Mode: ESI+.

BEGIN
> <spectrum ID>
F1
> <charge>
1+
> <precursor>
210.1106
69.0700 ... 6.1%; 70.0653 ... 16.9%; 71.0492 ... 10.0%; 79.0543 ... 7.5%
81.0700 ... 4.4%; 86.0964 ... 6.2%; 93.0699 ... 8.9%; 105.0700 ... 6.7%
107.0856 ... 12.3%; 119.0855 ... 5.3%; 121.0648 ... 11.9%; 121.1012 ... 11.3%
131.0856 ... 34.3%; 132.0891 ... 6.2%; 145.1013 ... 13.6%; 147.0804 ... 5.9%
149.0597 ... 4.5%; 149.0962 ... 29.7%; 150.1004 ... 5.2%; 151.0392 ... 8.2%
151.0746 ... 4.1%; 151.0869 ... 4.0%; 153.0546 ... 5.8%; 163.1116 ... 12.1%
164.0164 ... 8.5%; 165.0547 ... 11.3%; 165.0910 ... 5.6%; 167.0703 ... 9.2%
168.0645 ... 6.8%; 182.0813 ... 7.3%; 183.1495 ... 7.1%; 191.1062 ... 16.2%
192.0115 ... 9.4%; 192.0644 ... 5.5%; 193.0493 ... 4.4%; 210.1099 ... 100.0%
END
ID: Losses from the precursor: C3H6 to 168.0645. Low-mass fragments fit 163.1116 C11H15O+, 153.0546 C8H9O3+, 151.0869 C8H11N2O+, 149.0962 C10H13O+, 131.0856 C10H11+, 121.0648 C8H9O+, 119.0855 C9H11+, 107.0856 C8H11+, 105.0700 C8H9+, 93.0699 C7H9+, 86.0964 C5H12N+, 81.0700 C6H9+, 79.0543 C6H7+, 71.0492 C4H7O+, 70.0653 C4H8N+, 69.0700 C5H9+. Commonly read as 86.0964 (leucine or isoleucine immonium), 70.0653 (proline immonium), though other structures fit. Retention time: 2.6 min.

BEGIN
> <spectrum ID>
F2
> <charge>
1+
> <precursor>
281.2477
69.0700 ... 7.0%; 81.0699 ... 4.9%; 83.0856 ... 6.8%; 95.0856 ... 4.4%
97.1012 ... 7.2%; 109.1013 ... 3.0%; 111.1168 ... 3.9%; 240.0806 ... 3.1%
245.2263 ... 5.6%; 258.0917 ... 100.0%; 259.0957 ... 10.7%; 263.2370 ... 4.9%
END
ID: The ion is C18H33O2+. Some main peaks are unassigned, so the spectrum may be mixed. Retention time: 2.6 min.

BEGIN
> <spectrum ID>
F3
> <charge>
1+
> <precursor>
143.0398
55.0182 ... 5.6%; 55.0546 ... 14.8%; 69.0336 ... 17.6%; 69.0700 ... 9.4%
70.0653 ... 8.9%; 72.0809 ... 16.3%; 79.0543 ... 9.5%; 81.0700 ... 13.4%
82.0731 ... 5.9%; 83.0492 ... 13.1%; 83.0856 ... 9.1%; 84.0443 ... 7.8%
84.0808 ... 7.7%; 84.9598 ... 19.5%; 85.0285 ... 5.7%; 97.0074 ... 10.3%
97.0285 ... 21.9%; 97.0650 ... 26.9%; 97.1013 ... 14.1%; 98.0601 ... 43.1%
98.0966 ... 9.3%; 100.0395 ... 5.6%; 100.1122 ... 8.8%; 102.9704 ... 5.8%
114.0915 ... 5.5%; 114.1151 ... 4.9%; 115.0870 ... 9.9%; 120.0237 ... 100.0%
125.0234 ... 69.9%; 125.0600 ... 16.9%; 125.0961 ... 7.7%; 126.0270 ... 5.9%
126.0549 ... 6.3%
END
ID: Low-mass fragments fit 98.0601 C5H8NO+, 97.0650 C6H9O+, 84.0443 C4H6NO+, 83.0492 C5H7O+, 81.0700 C6H9+, 79.0543 C6H7+, 70.0653 C4H8N+, 69.0700 C5H9+, 69.0336 C4H5O+. Retention time: 2.6 min.

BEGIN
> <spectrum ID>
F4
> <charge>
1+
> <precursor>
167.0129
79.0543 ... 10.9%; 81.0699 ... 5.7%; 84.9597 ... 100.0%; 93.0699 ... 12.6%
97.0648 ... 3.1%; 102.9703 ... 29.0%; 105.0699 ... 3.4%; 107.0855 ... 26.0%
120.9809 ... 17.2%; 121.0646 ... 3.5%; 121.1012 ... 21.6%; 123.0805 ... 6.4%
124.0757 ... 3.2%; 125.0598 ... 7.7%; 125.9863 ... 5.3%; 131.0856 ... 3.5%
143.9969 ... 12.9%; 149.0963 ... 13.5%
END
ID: Likely calcium adduct ion: CaC5H7N2O2+. A better scan would help confirm this. Confidence 0.87. Retention time: 2.6 min.

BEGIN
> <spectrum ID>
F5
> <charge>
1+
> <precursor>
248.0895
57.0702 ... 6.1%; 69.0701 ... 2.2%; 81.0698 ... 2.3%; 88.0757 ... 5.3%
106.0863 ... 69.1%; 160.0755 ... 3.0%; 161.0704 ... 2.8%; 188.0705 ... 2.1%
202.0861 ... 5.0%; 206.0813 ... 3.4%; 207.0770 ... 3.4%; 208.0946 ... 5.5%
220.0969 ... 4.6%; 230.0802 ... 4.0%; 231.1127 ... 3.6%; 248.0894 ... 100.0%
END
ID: Likely formula C11H15NO4 ([M+Na]+, ion C11H15NNaO4+). Confidence 0.84. Retention time: 2.7 min.
Fragment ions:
57.0702: C4H9+
88.0757: C4H10NO+
106.0863: C4H12NO2+
160.0755: C10H10NO+ (CH5NaO3 lost)
206.0813: C11H12NO3+ (H3NaO lost)
248.0894: C11H15NNaO4+ precursor

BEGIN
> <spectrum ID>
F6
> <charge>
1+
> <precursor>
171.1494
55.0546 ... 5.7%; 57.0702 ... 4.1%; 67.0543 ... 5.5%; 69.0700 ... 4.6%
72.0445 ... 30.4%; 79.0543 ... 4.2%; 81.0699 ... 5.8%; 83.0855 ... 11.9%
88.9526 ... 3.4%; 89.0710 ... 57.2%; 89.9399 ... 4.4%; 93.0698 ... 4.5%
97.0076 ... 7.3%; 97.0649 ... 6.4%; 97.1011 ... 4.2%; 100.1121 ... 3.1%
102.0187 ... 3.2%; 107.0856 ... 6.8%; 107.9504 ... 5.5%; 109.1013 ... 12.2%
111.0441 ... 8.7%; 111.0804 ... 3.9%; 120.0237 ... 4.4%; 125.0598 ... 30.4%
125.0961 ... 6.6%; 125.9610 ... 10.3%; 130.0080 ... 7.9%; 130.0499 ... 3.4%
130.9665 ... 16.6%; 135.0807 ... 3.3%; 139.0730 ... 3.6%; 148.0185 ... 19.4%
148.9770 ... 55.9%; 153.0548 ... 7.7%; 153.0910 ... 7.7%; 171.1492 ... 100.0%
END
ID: [M+H]+ of C9H18N2O; a weak lead is 3-Cyclohexyl-1,1-dimethylurea, CN(C)C(=O)NC1CCCCC1 or something close to it. Retention time: 2.7 min.

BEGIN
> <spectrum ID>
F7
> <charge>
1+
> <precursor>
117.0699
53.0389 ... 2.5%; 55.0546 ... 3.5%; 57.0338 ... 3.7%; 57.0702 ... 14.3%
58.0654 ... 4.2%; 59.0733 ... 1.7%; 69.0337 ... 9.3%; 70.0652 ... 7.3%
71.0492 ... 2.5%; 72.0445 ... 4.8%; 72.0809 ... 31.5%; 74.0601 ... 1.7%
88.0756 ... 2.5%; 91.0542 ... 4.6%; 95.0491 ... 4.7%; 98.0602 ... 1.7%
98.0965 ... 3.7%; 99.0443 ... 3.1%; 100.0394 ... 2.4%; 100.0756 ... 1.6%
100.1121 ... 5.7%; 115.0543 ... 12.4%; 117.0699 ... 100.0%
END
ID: Low-mass fragments fit 115.0543 C9H7+, 91.0542 C7H7+. Retention time: 2.7 min.

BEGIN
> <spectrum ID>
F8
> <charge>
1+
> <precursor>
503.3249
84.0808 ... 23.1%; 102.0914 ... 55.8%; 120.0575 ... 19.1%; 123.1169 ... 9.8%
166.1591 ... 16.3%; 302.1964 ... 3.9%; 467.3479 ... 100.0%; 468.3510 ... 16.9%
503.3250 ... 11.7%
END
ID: Losses from the precursor: HCl to 467.3479. Low-mass fragments fit 166.1591 C11H20N+, 123.1169 C9H15+, 102.0914 C5H12NO+, 84.0808 C5H10N+. Commonly read as 84.0808 (lysine or pipecolate immonium), though other structures fit. Retention time: 2.8 min.

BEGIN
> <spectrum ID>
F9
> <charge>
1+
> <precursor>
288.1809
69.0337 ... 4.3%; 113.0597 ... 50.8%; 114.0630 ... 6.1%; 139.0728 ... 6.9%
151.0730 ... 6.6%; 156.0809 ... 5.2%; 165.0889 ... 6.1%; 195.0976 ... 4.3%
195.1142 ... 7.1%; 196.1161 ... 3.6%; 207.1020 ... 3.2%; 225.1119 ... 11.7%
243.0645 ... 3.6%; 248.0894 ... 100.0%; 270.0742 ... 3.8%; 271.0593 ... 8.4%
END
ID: The ion is C14H26NO5+. A better scan would help confirm this. Some main peaks are unassigned, so the spectrum may be mixed. Retention time: 2.8 min.

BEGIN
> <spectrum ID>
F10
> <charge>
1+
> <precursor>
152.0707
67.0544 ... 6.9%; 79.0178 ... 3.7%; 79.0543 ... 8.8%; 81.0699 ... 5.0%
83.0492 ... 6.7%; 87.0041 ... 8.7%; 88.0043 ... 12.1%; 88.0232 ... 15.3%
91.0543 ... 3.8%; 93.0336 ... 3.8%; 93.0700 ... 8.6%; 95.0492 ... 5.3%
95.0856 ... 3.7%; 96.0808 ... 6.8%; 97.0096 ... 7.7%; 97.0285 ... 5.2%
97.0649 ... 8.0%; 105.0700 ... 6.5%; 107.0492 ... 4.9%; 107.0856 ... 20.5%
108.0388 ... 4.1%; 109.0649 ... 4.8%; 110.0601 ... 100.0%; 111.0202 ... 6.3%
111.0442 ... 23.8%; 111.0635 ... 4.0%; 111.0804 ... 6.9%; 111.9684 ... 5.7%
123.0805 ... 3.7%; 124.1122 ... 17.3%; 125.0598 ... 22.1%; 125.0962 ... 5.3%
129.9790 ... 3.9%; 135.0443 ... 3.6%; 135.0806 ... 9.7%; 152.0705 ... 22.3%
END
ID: Likely formula C8H9NO2 ([M+H]+, ion C8H10NO2+). Confidence 0.81. Retention time: 2.8 min.
Fragment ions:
67.0544: C5H7+ (C3H3NO2 lost)
79.0543: C6H7+ (C2H3NO2 lost)
81.0699: C6H9+ (C2HNO2 lost)
83.0492: C5H7O+ (C3H3NO lost)
93.0700: C7H9+ (CHNO2 lost)
95.0492: C6H7O+ (C2H3NO lost)
96.0808: C6H10N+ (C2O2 lost)
97.0285: C5H5O2+ (C3H5N lost)
97.0649: C6H9O+ (C2HNO lost)
107.0492: C7H7O+ (CH3NO lost)
109.0649: C7H9O+ (HNCO lost)
110.0601: C6H8NO+ (C2H2O lost)
111.0442: C6H7O2+ (C2H3N lost)
125.0598: C7H9O2+ (HCN lost)
152.0705: C8H10NO2+ precursor
Chance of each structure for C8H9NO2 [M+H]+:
Acetaminophen, CC(=O)Nc1ccc(O)cc1 (0.30)
3-Acetamidophenol, CC(=O)Nc1cccc(O)c1 (0.08)
other (0.62)

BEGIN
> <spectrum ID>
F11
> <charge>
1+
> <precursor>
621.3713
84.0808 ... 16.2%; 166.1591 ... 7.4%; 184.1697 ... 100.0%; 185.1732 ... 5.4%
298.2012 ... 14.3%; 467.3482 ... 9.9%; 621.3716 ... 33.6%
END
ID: Low-mass fragments fit 166.1591 C11H20N+, 84.0808 C5H10N+. Commonly read as 84.0808 (lysine or pipecolate immonium), though other structures fit. Retention time: 2.8 min.

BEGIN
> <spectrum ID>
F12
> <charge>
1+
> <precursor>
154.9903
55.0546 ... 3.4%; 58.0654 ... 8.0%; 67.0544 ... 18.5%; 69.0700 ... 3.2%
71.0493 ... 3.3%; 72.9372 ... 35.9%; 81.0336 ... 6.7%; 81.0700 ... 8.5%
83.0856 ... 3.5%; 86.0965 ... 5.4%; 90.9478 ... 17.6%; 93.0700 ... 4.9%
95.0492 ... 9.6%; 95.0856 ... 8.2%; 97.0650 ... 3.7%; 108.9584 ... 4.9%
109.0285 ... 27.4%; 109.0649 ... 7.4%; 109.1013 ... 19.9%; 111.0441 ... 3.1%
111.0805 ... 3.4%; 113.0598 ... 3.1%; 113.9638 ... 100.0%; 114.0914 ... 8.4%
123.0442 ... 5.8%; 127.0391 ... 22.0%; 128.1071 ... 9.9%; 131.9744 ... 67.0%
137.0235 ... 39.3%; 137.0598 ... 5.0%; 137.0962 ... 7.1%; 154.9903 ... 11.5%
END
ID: Likely iron adduct ion: FeC4H7N2O+. Confidence 0.93. Retention time: 2.8 min.

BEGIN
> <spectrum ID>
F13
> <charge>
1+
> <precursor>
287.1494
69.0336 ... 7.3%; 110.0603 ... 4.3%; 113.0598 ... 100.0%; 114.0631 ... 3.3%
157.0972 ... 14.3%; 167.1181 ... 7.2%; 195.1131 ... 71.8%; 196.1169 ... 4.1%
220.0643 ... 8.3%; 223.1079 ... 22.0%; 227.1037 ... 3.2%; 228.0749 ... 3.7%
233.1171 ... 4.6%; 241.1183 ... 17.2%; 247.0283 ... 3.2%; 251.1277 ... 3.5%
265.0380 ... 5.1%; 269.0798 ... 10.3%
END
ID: Tentative composition C14H23O6+. A better scan would help confirm this. Some main peaks are unassigned, so the spectrum may be mixed. Retention time: 2.8 min.

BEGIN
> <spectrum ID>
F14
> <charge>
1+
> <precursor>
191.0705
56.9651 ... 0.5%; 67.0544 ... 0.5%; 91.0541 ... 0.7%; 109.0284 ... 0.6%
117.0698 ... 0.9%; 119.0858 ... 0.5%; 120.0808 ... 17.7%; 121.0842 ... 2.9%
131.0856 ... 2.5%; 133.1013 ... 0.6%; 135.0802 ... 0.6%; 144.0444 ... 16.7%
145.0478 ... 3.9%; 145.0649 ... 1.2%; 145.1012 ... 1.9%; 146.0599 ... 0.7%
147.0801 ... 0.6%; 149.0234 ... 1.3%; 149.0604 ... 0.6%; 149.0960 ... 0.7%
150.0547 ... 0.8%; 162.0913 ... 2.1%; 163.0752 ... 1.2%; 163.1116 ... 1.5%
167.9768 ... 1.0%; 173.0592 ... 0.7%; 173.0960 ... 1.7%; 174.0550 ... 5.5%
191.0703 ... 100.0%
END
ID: Low-mass fragments fit 131.0856 C10H11+. Retention time: 2.8 min.

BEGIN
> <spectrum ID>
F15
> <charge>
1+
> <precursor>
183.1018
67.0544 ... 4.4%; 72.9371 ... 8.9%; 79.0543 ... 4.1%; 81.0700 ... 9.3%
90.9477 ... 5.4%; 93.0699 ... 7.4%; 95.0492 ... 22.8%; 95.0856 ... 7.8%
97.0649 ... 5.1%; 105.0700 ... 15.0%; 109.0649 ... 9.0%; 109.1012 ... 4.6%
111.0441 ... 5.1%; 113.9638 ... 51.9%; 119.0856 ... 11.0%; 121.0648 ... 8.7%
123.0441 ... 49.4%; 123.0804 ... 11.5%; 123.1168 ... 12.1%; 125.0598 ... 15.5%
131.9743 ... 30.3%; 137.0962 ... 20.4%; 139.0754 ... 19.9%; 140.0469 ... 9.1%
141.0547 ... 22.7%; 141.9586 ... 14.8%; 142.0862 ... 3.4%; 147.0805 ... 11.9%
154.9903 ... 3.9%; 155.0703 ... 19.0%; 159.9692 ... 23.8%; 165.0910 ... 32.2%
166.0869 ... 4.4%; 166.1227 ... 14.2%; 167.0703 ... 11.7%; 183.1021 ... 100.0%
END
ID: Likely formula C10H14O3 ([M+H]+, ion C10H15O3+). Confidence 0.85. Retention time: 2.8 min.
Fragment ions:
67.0544: C5H7+
79.0543: C6H7+
81.0700: C6H9+
93.0699: C7H9+ (C3H6O3 lost)
95.0492: C6H7O+ (C4H8O2 lost)
95.0856: C7H11+ (C3H4O3 lost)
97.0649: C6H9O+ (C4H6O2 lost)
105.0700: C8H9+ (C2H6O3 lost)
109.0649: C7H9O+ (C3H6O2 lost)
109.1012: C8H13+ (C2H2O3 lost)
111.0441: C6H7O2+ (C4H8O lost)
119.0856: C9H11+ (CH2O2 + H2O lost)
121.0648: C8H9O+ (C2H6O2 lost)
123.0441: C7H7O2+ (C3H8O lost)
123.0804: C8H11O+ (C2H4O2 lost)
125.0598: C7H9O2+ (C3H6O lost)
137.0962: C9H13O+ (CH2O2 lost)
139.0754: C8H11O2+ (C2H4O lost)
140.0469: C7H8O3+•
141.0547: C7H9O3+ (C3H6 lost)
147.0805: C10H11O+ (2 H2O lost)
155.0703: C8H11O3+ (C2H4 lost)
165.0910: C10H13O2+ (H2O lost)
167.0703: C9H11O3+ (CH4 lost)
183.1021: C10H15O3+ precursor

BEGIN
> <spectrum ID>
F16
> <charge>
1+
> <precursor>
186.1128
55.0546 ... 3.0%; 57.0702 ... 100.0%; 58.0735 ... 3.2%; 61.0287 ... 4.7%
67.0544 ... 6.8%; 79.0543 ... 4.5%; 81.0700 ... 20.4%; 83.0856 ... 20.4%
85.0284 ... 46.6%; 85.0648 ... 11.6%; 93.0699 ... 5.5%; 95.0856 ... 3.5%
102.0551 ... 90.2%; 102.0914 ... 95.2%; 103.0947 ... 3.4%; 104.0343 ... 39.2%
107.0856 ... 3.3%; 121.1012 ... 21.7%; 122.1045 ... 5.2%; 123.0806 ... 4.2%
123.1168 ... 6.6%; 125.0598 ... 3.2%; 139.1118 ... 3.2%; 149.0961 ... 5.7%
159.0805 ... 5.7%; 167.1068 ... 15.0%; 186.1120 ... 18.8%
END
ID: Likely formula C9H15NO3 ([M+H]+, ion C9H16NO3+). Confidence 0.81. Retention time: 2.8 min.
Fragment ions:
57.0702: C4H9+
61.0287: C2H5O2+
67.0544: C5H7+
79.0543: C6H7+
81.0700: C6H9+
83.0856: C6H11+
85.0284: C4H5O2+
85.0648: C5H9O+
93.0699: C7H9+ (C2H7NO3 lost)
102.0551: C4H8NO2+ (C5H8O lost)
102.0914: C5H12NO+ (C4H4O2 lost)
104.0343: C3H6NO3+ (C6H10 lost)
123.0806: C8H11O+ (CH5NO2 lost)
186.1120: C9H16NO3+ precursor
Chance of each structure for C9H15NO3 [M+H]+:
CC(=O)CC(=O)NC(=O)CC(C)C (in silico) (0.07)
2-methyl-N-(3-oxobutanoyl)butanamide, CCC(C)C(=O)NC(=O)CC(C)=O (0.06)
N-(3-oxobutanoyl)pentanamide, CCCCC(=O)NC(=O)CC(C)=O (0.04)
other (0.83)

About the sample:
Sample origin: Alternaria
Instrument: Q Exactive
Extract: ethyl acetate
Method: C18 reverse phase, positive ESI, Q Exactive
Material: fungal culture extract
Time: 3 weeks
Project: Chemical and Genetic Fungal Diversity
Tags: LCMS, ALTERNARIA
Repository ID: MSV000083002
